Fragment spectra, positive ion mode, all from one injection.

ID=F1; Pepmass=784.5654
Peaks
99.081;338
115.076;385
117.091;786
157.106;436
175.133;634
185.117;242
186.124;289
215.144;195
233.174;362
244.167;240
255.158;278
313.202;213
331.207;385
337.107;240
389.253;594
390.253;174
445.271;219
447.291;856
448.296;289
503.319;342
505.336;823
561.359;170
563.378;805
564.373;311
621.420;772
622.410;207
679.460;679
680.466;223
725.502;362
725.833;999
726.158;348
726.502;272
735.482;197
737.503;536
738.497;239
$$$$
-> Tentative composition C44H83NO6PS+. A better scan would help confirm this. Retention 9.6 min.

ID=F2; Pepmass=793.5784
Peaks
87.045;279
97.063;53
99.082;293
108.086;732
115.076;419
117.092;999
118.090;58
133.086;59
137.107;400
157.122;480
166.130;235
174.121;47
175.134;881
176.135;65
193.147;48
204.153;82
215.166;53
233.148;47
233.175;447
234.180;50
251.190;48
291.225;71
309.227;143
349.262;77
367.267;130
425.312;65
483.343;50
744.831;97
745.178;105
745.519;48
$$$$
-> Fragments with one fitting formula: 99.082 C6H11O+, 87.045 C4H7O2+. No formula scored well. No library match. Retention 9.8 min.

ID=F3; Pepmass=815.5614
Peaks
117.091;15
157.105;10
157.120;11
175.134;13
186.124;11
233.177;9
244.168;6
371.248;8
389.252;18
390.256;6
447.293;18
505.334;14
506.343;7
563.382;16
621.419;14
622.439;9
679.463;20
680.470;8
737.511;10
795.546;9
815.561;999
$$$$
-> Tentative composition C46H81NaO8P+. This ion alone may not settle the call. Retention 9.8 min.
Peak formulas, by exact mass: 117.091: C6H13O2+; 175.134: C9H19O3+; 233.177: C12H25O4+; 737.511: C40H75NaO8P+ loss of C6H6; 815.561: C46H81NaO8P+ precursor

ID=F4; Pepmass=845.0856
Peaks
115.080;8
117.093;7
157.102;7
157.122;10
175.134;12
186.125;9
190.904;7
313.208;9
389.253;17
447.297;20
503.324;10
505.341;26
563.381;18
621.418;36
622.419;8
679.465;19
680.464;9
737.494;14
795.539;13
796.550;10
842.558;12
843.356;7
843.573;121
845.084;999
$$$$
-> Fragments with one fitting formula: 157.102 C12H13+, 117.093 C6H13O2+. No formula scored well. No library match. Retention 10.0 min.

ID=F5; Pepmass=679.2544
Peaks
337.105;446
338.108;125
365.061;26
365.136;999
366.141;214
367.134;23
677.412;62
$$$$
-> Tentative formulas, best first: C40H39O10+ (score 0.12, explains 92%). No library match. Retention 10.2 min.

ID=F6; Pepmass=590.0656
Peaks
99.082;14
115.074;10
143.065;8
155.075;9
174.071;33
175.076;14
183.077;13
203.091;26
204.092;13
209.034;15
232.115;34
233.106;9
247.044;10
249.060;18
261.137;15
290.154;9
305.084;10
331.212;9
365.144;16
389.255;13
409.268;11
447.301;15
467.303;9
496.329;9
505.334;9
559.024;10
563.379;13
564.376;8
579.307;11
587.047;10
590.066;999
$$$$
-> Neutral losses: CH5N to 559.024. Fragments with one fitting formula: 99.082 C6H11O+. No formula scored well. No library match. Retention 10.2 min.

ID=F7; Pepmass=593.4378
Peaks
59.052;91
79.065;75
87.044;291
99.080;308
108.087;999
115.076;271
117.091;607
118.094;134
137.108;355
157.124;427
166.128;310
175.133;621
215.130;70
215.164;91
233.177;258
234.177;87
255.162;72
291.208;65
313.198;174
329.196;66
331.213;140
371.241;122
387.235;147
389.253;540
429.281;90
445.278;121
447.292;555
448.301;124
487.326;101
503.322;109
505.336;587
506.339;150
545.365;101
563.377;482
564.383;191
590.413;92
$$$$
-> Fragments with one fitting formula: 157.124 C9H17O2+, 87.044 C4H7O2+. No formula scored well. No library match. Retention 10.4 min.

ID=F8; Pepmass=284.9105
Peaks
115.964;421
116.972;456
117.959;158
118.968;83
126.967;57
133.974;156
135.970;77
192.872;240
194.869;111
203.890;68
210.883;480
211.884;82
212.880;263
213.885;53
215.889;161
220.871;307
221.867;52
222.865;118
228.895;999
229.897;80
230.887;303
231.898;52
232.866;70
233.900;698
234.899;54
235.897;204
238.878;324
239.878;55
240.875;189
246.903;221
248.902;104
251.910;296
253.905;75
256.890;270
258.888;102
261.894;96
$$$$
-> Likely inorganic or metal-containing ion. Retention 10.4 min.

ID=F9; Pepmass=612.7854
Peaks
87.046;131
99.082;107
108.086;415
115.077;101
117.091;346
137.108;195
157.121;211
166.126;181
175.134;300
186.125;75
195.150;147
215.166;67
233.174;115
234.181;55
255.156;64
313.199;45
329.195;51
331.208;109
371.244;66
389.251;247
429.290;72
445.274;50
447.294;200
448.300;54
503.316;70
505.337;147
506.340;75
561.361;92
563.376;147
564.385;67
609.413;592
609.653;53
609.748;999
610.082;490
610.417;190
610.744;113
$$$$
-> Fragments with one fitting formula: 99.082 C6H11O+, 87.046 C4H7O2+. No formula scored well. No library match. Retention 10.6 min.

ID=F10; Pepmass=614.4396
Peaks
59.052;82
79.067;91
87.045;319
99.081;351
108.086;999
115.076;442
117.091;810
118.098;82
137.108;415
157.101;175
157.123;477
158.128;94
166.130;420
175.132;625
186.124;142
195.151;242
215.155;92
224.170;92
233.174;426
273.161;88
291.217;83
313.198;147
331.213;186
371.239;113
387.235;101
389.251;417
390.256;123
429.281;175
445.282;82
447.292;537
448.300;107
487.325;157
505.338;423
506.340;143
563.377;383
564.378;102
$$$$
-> Fragments with one fitting formula: 118.098 C4H12N3O+, 87.045 C4H7O2+. No formula scored well. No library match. Retention 10.7 min.

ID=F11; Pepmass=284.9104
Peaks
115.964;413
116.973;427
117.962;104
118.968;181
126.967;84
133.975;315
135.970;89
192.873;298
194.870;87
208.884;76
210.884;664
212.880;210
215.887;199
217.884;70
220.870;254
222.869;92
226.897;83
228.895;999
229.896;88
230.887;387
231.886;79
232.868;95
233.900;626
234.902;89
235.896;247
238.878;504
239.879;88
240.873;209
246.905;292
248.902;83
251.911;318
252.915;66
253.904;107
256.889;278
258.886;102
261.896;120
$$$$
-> Likely inorganic or metal-containing ion. Retention 11.0 min.

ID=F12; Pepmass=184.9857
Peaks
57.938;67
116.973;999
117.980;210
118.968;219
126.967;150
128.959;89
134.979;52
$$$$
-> Likely inorganic or metal-containing ion. Retention 11.3 min.

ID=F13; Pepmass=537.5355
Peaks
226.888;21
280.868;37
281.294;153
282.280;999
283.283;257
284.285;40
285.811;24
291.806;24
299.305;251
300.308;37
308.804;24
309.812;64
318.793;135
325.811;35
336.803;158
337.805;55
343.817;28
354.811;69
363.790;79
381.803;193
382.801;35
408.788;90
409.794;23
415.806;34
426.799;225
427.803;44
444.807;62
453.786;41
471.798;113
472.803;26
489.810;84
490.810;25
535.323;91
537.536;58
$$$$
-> Tentatively N-[2-(hexadecanoylamino)ethyl]hexadecanamide, CCCCCCCCCCCCCCCC(=O)NCCNC(=O)CCCCCCCCCCCCCCC or a related isomer (C34H68N2O2, [M+H]+). Likely class: Fatty Acyls. Retention 11.3 min.
Peak formulas, by exact mass: 281.294: C18H37N2+; 282.280: C18H36NO+; 299.305: C18H39N2O+; 537.536: C34H69N2O2+ precursor
Ranked candidates for C34H68N2O2 [M+H]+: N-[2-(hexadecanoylamino)ethyl]hexadecanamide, CCCCCCCCCCCCCCCC(=O)NCCNC(=O)CCCCCCCCCCCCCCC (65%); other (35%)

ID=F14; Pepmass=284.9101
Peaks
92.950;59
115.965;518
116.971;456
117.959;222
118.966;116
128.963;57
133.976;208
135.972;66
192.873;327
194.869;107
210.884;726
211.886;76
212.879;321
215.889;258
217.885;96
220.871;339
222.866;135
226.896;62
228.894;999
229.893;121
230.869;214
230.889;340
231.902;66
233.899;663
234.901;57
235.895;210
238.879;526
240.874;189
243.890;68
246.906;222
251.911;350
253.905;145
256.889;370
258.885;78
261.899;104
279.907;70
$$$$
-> Likely inorganic or metal-containing ion. Retention 11.4 min.

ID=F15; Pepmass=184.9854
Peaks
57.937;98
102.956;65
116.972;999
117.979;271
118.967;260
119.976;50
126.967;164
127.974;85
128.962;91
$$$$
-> Likely inorganic or metal-containing ion. Retention 11.6 min.

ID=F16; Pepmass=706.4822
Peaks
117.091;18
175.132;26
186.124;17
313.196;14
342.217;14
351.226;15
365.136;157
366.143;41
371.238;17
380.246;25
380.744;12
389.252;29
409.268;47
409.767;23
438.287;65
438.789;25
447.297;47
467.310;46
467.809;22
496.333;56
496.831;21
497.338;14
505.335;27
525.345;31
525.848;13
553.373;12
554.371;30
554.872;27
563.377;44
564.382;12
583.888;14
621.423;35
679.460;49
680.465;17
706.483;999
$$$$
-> Tentative formulas, best first: C40H69NO7P+ (score 0.20, explains 84%). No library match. Retention 11.7 min.

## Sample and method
Sample origin: Homo sapiens
MS platform: maXis
Preparation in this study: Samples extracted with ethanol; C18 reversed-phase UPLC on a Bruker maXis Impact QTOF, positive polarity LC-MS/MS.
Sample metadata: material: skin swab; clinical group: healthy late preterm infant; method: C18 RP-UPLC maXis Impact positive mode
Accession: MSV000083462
